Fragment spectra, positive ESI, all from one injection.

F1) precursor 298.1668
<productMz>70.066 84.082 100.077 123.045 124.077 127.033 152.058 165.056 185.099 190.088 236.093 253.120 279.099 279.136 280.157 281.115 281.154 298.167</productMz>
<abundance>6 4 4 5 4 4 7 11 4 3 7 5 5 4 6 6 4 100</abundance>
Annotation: Best ion formula, uncertain: C15H24NO5+. Another ion of the same compound would help confirm this. Estimated probability 0.82. Eluted at 149 s.
Annotated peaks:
- m/z 70.066 C4H8N+
- m/z 84.082 C5H10N+
- m/z 100.077 C5H10NO+
- m/z 123.045 C7H7O2+
- m/z 124.077 C7H10NO+
- m/z 165.056 C9H9O3+
- m/z 236.093 C12H14NO4+ loss of C3H10O
- m/z 280.157 C15H22NO4+ loss of H2O
- m/z 298.167 C15H24NO5+ precursor

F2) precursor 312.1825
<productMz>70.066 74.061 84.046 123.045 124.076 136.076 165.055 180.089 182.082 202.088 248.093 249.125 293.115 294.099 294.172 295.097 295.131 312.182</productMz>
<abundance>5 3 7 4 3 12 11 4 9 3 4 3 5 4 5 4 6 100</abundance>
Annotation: Best ion formula, uncertain: C16H26NO5+. Estimated probability 0.72. Eluted at 159 s.
Annotated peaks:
- m/z 70.066 C4H8N+
- m/z 74.061 C3H8NO+
- m/z 84.046 C4H6NO+
- m/z 123.045 C7H7O2+
- m/z 124.076 C7H10NO+
- m/z 136.076 C8H10NO+
- m/z 165.055 C9H9O3+
- m/z 182.082 C9H12NO3+
- m/z 294.172 C16H24NO4+ loss of H2O
- m/z 312.182 C16H26NO5+ precursor

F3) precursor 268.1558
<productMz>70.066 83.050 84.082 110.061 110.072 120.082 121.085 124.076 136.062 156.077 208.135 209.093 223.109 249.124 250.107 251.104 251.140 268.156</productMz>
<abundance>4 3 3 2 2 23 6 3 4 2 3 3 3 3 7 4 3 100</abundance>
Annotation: Best ion formula, uncertain: C14H22NO4+. Another ion of the same compound would help confirm this. Estimated probability 0.73. Eluted at 121 s.
Annotated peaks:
- m/z 70.066 C4H8N+
- m/z 83.050 C5H7O+
- m/z 84.082 C5H10N+
- m/z 110.061 C6H8NO+
- m/z 120.082 C8H10N+
- m/z 124.076 C7H10NO+
- m/z 208.135 C12H18NO2+ loss of C2H4O2
- m/z 268.156 C14H22NO4+ precursor

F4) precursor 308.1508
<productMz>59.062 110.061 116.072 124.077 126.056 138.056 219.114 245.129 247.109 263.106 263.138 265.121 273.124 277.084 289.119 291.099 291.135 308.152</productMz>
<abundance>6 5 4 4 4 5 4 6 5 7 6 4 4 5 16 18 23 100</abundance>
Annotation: Best ion formula, uncertain: C16H22NO5+. The call may need more than this one scan. Eluted at 160 s.

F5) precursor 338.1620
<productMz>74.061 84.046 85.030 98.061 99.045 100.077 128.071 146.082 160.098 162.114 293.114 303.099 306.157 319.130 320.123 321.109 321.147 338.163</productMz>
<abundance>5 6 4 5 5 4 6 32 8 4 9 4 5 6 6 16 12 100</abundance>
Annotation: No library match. No confident formula. Low-mass fragments fit 162.114 C7H16NO3+, 146.082 C6H12NO3+, 100.077 C5H10NO+, 99.045 C5H7O2+, 98.061 C5H8NO+, 85.030 C4H5O2+, 84.046 C4H6NO+, 74.061 C3H8NO+. Commonly read as 84.046 (glutamate or glutamine fragment), though other structures fit. Eluted at 153 s.

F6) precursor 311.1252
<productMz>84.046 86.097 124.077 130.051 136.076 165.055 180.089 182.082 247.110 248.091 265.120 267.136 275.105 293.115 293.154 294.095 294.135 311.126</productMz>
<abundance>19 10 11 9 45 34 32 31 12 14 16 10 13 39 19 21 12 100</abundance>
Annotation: [M+H]+ of C14H18N2O6; a weak lead is Glutamyltyrosine, NC(CCC(=O)NC(Cc1ccc(O)cc1)C(=O)O)C(=O)O or something close to it. Class: Carboxylic acids and derivatives. Estimated probability 0.65. Eluted at 162 s.
Structure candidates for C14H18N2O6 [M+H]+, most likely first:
- NC(=O)CCC(NC(Cc1ccc(O)cc1)C(=O)O)C(=O)O, p=21%
- Glutamyltyrosine, NC(CCC(=O)NC(Cc1ccc(O)cc1)C(=O)O)C(=O)O, p=15%
- other, p=64%
Annotated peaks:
- m/z 84.046 C4H6NO+
- m/z 86.097 C5H12N+
- m/z 124.077 C7H10NO+
- m/z 130.051 C5H8NO3+
- m/z 136.076 C8H10NO+
- m/z 165.055 C9H9O3+
- m/z 180.089 C6H14NO5+
- m/z 182.082 C9H12NO3+
- m/z 247.110 C13H15N2O3+ loss of CH2O2 + H2O
- m/z 265.120 C13H17N2O4+ loss of CH2O2
- m/z 267.136 C13H19N2O4+ loss of CO2
- m/z 275.105 C14H15N2O4+ loss of 2 H2O
- m/z 293.115 C14H17N2O5+ loss of H2O
- m/z 311.126 C14H19N2O6+ precursor

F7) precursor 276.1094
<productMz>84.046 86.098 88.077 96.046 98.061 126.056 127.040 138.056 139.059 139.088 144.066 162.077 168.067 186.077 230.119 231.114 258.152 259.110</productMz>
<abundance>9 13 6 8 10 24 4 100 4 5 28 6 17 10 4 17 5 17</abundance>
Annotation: [M+H-H2O]+ of C11H19NO8, probably N-Acetylmuramic Acid, CC(=O)NC1C(O)OC(CO)C(O)C1OC(C)C(=O)O. Estimated probability 0.73. Eluted at 158 s.
Structure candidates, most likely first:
- N-Acetylmuramic Acid, CC(=O)NC1C(O)OC(CO)C(O)C1OC(C)C(=O)O as [M+H-H2O]+, p=73%
- CC(O)=NC1C2OCC(O2)C(O)C1OC(C)C(=O)O as [M+H]+, p=13%
- other, p=14%
Annotated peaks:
- m/z 84.046 C4H6NO+
- m/z 86.098 C5H12N+
- m/z 88.077 C4H10NO+
- m/z 96.046 C5H6NO+
- m/z 98.061 C5H8NO+
- m/z 126.056 C6H8NO2+
- m/z 127.040 C6H7O3+
- m/z 138.056 C7H8NO2+
- m/z 144.066 C6H10NO3+
- m/z 162.077 C6H12NO4+
- m/z 168.067 C8H10NO3+
- m/z 186.077 C8H12NO4+ loss of C3H6O3

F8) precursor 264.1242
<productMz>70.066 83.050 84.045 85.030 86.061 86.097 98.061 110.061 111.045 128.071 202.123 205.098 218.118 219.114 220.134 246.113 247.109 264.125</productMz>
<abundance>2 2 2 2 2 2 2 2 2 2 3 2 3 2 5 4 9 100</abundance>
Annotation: Composition C14H18NO4+; not identified further. Estimated probability 0.99. Eluted at 119 s.
Annotated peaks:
- m/z 70.066 C4H8N+
- m/z 83.050 C5H7O+
- m/z 84.045 C4H6NO+
- m/z 85.030 C4H5O2+
- m/z 86.061 C4H8NO+
- m/z 86.097 C5H12N+
- m/z 98.061 C5H8NO+
- m/z 110.061 C6H8NO+
- m/z 111.045 C6H7O2+
- m/z 128.071 C6H10NO2+
- m/z 202.123 C13H16NO+ loss of CH2O3
- m/z 218.118 C13H16NO2+ loss of CH2O2
- m/z 220.134 C13H18NO2+ loss of CO2
- m/z 246.113 C14H16NO3+ loss of H2O
- m/z 264.125 C14H18NO4+ precursor

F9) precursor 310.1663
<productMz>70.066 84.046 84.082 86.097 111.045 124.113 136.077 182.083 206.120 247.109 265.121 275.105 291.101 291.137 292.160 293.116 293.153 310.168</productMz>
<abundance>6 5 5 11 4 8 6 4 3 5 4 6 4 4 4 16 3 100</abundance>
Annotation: Best ion formula, uncertain: C16H24NO5+. A better scan would help confirm this. Estimated probability 0.87. Eluted at 122 s.
Annotated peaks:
- m/z 70.066 C4H8N+
- m/z 84.046 C4H6NO+
- m/z 84.082 C5H10N+
- m/z 86.097 C5H12N+
- m/z 111.045 C6H7O2+
- m/z 124.113 C8H14N+
- m/z 136.077 C8H10NO+
- m/z 182.083 C9H12NO3+
- m/z 206.120 C12H16NO2+
- m/z 310.168 C16H24NO5+ precursor

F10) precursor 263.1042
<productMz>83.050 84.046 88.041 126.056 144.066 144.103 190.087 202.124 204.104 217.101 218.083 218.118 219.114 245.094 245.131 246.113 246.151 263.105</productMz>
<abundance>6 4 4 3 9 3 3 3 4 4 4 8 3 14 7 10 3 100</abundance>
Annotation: Best ion formula, uncertain: C13H15N2O4+. Estimated probability 0.84. Eluted at 146 s.
Annotated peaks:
- m/z 83.050 C5H7O+
- m/z 84.046 C4H6NO+
- m/z 88.041 C3H6NO2+
- m/z 126.056 C6H8NO2+
- m/z 144.066 C6H10NO3+
- m/z 190.087 C11H12NO2+ loss of C2H3NO2
- m/z 204.104 C12H14NO2+ loss of CHNO2
- m/z 218.083 C12H12NO3+ loss of CH3NO
- m/z 219.114 C12H15N2O2+ loss of CO2
- m/z 245.094 C13H13N2O3+ loss of H2O
- m/z 263.105 C13H15N2O4+ precursor

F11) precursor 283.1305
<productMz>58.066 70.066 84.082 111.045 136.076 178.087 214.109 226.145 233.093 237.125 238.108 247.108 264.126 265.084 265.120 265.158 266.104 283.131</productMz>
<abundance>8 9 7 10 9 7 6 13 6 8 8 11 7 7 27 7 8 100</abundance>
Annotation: Likely formula C13H18N2O5 ([M+H]+, ion C13H19N2O5+). Estimated probability 0.75. Eluted at 148 s.
Annotated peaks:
- m/z 58.066 C3H8N+
- m/z 70.066 C4H8N+
- m/z 84.082 C5H10N+
- m/z 111.045 C6H7O2+
- m/z 136.076 C8H10NO+
- m/z 178.087 C10H12NO2+
- m/z 214.109 C10H16NO4+ loss of C3H3NO
- m/z 233.093 C12H13N2O3+ loss of CH6O2
- m/z 237.125 C12H17N2O3+ loss of CH2O2
- m/z 238.108 C12H16NO4+ loss of CH3NO
- m/z 247.108 C13H15N2O3+ loss of 2 H2O
- m/z 265.120 C13H17N2O4+ loss of H2O
- m/z 266.104 C13H16NO5+ loss of NH3
- m/z 283.131 C13H19N2O5+ precursor

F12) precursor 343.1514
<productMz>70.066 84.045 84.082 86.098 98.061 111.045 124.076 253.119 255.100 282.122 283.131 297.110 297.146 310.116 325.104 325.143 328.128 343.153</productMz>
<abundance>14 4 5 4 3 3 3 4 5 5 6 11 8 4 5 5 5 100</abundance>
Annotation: Likely formula C15H22N2O7 ([M+H]+, ion C15H23N2O7+). Estimated probability 0.78. Eluted at 129 s.
Annotated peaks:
- m/z 70.066 C4H8N+
- m/z 84.045 C4H6NO+
- m/z 84.082 C5H10N+
- m/z 86.098 C5H12N+
- m/z 98.061 C5H8NO+
- m/z 111.045 C6H7O2+
- m/z 124.076 C7H10NO+
- m/z 253.119 C12H17N2O4+ loss of C3H6O3
- m/z 255.100 C11H15N2O5+ loss of C4H8O2
- m/z 282.122 C13H18N2O5+•
- m/z 283.131 C13H19N2O5+ loss of C2H4O2
- m/z 297.110 C13H17N2O6+ loss of C2H6O
- m/z 297.146 C14H21N2O5+ loss of CH2O2
- m/z 310.116 C14H18N2O6+•
- m/z 325.143 C15H21N2O6+ loss of H2O
- m/z 328.128 C14H20N2O7+•
- m/z 343.153 C15H23N2O7+ precursor

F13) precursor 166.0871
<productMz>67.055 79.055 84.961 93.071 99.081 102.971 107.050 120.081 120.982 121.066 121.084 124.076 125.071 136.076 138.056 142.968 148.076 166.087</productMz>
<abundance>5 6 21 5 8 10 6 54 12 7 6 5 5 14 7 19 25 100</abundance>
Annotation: Likely formula C9H11NO2 ([M+H]+, ion C9H12NO2+). Estimated probability 0.89. Eluted at 113 s.
Annotated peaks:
- m/z 67.055 C5H7+ loss of C4H5NO2
- m/z 79.055 C6H7+ loss of C3H5NO2
- m/z 93.071 C7H9+ loss of C2H3NO2
- m/z 99.081 C6H11O+ loss of C3HNO
- m/z 107.050 C7H7O+ loss of C2H5NO
- m/z 120.081 C8H10N+ loss of CH2O2
- m/z 121.066 C8H9O+ loss of CH3NO
- m/z 124.076 C7H10NO+ loss of C2H2O
- m/z 136.076 C8H10NO+ loss of CH2O
- m/z 138.056 C7H8NO2+ loss of C2H4
- m/z 148.076 C9H10NO+ loss of H2O
- m/z 166.087 C9H12NO2+ precursor

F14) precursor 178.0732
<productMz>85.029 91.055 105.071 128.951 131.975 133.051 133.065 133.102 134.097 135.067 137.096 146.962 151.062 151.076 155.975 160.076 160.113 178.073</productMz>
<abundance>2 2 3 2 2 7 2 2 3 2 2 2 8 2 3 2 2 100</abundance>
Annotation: Best ion formula, uncertain: C7H8N5O+. Eluted at 126 s.

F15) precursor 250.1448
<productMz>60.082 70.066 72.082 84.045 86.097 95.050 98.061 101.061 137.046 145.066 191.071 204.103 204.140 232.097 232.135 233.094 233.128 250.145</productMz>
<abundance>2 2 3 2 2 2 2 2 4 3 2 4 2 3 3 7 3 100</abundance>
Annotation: Composition C14H20NO3+; not identified further. Estimated probability 0.92. Eluted at 127 s.
Annotated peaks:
- m/z 60.082 C3H10N+
- m/z 70.066 C4H8N+
- m/z 72.082 C4H10N+
- m/z 84.045 C4H6NO+
- m/z 86.097 C5H12N+
- m/z 95.050 C6H7O+
- m/z 98.061 C5H8NO+
- m/z 101.061 C5H9O2+
- m/z 145.066 C10H9O+
- m/z 191.071 C11H11O3+ loss of C3H9N
- m/z 204.103 C12H14NO2+ loss of C2H6O
- m/z 204.140 C13H18NO+ loss of CH2O2
- m/z 232.135 C14H18NO2+ loss of H2O
- m/z 250.145 C14H20NO3+ precursor

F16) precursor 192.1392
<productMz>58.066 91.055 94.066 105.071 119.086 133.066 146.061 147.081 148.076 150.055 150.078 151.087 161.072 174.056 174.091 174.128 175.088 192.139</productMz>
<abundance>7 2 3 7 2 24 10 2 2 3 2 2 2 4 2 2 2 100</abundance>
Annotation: [M]+ of C12H18NO; a weak lead is (4-acetylphenyl)methyl-trimethylazanium, CC(=O)c1ccc(C[N+](C)(C)C)cc1 or something close to it. Estimated probability 0.52. Eluted at 163 s.
Structure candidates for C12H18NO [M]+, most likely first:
- (4-acetylphenyl)methyl-trimethylazanium, CC(=O)c1ccc(C[N+](C)(C)C)cc1, p=41%
- other, p=59%
Annotated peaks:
- m/z 58.066 C3H8N+
- m/z 91.055 C7H7+
- m/z 94.066 C6H8N+ loss of C6H10O
- m/z 105.071 C8H9+ loss of C4H9NO
- m/z 119.086 C9H11+ loss of C3H7NO
- m/z 133.066 C9H9O+ loss of C3H9N
- m/z 147.081 C10H11O+ loss of C2H7N
- m/z 148.076 C9H10NO+ loss of C3H8
- m/z 174.128 C12H16N+ loss of H2O
- m/z 192.139 C12H18NO+ precursor

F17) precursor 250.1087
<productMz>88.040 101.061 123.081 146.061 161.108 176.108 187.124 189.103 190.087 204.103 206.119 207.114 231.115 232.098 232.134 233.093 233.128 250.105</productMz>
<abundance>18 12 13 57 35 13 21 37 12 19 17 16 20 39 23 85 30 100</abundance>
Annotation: Best ion formula, uncertain: C13H16NO4+. Eluted at 162 s.

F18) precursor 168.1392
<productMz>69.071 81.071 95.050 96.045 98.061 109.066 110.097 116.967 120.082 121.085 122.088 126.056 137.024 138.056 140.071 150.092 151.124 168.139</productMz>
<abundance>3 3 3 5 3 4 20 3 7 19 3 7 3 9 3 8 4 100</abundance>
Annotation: Likely formula C10H17NO ([M+H]+, ion C10H18NO+). Eluted at 142 s.

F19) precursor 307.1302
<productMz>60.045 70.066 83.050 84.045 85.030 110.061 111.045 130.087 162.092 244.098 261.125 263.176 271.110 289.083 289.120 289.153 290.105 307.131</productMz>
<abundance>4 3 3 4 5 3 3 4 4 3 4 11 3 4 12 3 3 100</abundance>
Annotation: Likely formula C15H18N2O5 ([M+H]+, ion C15H19N2O5+). Estimated probability 0.76. Eluted at 128 s.
Annotated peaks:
- m/z 60.045 C2H6NO+
- m/z 70.066 C4H8N+
- m/z 83.050 C5H7O+
- m/z 84.045 C4H6NO+
- m/z 85.030 C4H5O2+
- m/z 110.061 C6H8NO+
- m/z 111.045 C6H7O2+
- m/z 130.087 C6H12NO2+
- m/z 162.092 C10H12NO+
- m/z 244.098 C14H14NO3+ loss of CH5NO2
- m/z 261.125 C14H17N2O3+ loss of CH2O2
- m/z 271.110 C15H15N2O3+ loss of 2 H2O
- m/z 289.120 C15H17N2O4+ loss of H2O
- m/z 290.105 C15H16NO5+ loss of NH3
- m/z 307.131 C15H19N2O5+ precursor

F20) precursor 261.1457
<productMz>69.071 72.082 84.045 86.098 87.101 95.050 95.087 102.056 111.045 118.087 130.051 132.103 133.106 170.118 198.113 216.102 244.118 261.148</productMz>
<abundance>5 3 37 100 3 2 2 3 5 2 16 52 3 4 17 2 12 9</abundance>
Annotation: [M+H]+ of C11H20N2O5; a weak lead is 2-[[(4S)-4-amino-4-carboxybutanoyl]amino]hexanoic acid, CCCCC(NC(=O)CCC(N)C(=O)O)C(=O)O or something close to it. Class: Carboxylic acids and derivatives. Estimated probability 0.51. Eluted at 167 s.
Structure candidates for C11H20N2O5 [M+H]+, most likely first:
- gamma-Glutamylleucine, CC(C)CC(NC(=O)CCC(N)C(=O)O)C(=O)O, p=30%
- gamma-Glu-Ile, CCC(C)C(NC(=O)CCC(N)C(=O)O)C(=O)O, p=15%
- 2-[[(4S)-4-amino-4-carboxybutanoyl]amino]hexanoic acid, CCCCC(NC(=O)CCC(N)C(=O)O)C(=O)O, p=8%
- other, p=47%
Annotated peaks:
- m/z 69.071 C5H9+
- m/z 84.045 C4H6NO+
- m/z 86.098 C5H12N+
- m/z 111.045 C6H7O2+
- m/z 130.051 C5H8NO3+
- m/z 132.103 C6H14NO2+
- m/z 198.113 C10H16NO3+ loss of CH5NO2
- m/z 261.148 C11H21N2O5+ precursor

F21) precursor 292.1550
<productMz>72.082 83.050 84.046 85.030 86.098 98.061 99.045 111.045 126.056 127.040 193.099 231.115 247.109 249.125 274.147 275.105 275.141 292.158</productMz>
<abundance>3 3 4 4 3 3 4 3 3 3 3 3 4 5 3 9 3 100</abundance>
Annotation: Best ion formula, uncertain: C16H22NO4+. A better scan would help confirm this. Estimated probability 0.72. Eluted at 131 s.
Annotated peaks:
- m/z 72.082 C4H10N+
- m/z 83.050 C5H7O+
- m/z 84.046 C4H6NO+
- m/z 85.030 C4H5O2+
- m/z 86.098 C5H12N+
- m/z 98.061 C5H8NO+
- m/z 99.045 C5H7O2+
- m/z 111.045 C6H7O2+
- m/z 126.056 C6H8NO2+
- m/z 127.040 C6H7O3+
- m/z 274.147 C16H20NO3+ loss of H2O
- m/z 292.158 C16H22NO4+ precursor

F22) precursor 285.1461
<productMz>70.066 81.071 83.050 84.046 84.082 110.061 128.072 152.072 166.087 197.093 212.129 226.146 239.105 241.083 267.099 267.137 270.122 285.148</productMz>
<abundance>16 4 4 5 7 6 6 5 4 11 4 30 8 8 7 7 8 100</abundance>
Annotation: Composition C13H21N2O5+; not identified further. A better scan would help confirm this. Estimated probability 0.91. Eluted at 133 s.
Annotated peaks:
- m/z 70.066 C4H8N+
- m/z 81.071 C6H9+
- m/z 83.050 C5H7O+
- m/z 84.046 C4H6NO+
- m/z 84.082 C5H10N+
- m/z 110.061 C6H8NO+
- m/z 128.072 C6H10NO2+
- m/z 152.072 C8H10NO2+
- m/z 166.087 C9H12NO2+
- m/z 197.093 C9H13N2O3+ loss of C4H8O2
- m/z 212.129 C11H18NO3+ loss of C2H3NO2
- m/z 226.146 C12H20NO3+ loss of CHNO2
- m/z 239.105 C11H15N2O4+ loss of C2H6O
- m/z 241.083 C10H13N2O5+ loss of C3H8
- m/z 267.137 C13H19N2O4+ loss of H2O
- m/z 270.122 C12H18N2O5+•
- m/z 285.148 C13H21N2O5+ precursor

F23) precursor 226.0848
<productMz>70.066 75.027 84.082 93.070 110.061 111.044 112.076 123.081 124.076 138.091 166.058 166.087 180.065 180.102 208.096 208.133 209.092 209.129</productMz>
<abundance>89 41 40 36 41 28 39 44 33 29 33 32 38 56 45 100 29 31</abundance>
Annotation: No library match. No confident formula. Low-mass fragments fit 110.061 C6H8NO+, 93.070 C7H9+, 84.082 C5H10N+, 70.066 C4H8N+. Commonly read as 84.082 (lysine or pipecolate immonium), 70.066 (proline immonium), though other structures fit. Eluted at 128 s.

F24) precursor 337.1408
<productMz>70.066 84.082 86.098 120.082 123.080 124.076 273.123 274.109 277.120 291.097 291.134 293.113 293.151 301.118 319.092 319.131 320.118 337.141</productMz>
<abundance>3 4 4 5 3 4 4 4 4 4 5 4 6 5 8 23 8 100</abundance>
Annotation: Likely formula C16H20N2O6 ([M+H]+, ion C16H21N2O6+). Estimated probability 0.72. Eluted at 168 s.
Annotated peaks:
- m/z 70.066 C4H8N+
- m/z 84.082 C5H10N+
- m/z 86.098 C5H12N+
- m/z 120.082 C8H10N+
- m/z 124.076 C7H10NO+
- m/z 273.123 C12H19NO6+•
- m/z 274.109 C15H16NO4+ loss of CH5NO2
- m/z 277.120 C14H17N2O4+ loss of C2H4O2
- m/z 291.134 C15H19N2O4+ loss of CH2O2
- m/z 293.151 C15H21N2O4+ loss of CO2
- m/z 319.131 C16H19N2O5+ loss of H2O
- m/z 337.141 C16H21N2O6+ precursor

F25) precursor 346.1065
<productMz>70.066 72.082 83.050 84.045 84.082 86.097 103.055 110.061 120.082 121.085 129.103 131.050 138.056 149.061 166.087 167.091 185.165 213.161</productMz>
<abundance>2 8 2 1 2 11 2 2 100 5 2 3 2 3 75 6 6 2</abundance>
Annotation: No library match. No confident formula. Low-mass fragments fit 120.082 C8H10N+, 86.097 C5H12N+, 72.082 C4H10N+. Commonly read as 120.082 (phenylalanine immonium), though other structures fit. Eluted at 131 s.

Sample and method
Listed for the study as a whole: Synechococcus, environmental samples
Mass spectrometer: Q Exactive
Method: Pos mode, MS2
Dataset: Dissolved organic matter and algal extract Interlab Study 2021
Keywords: Marine water, Phytoplankton
Repository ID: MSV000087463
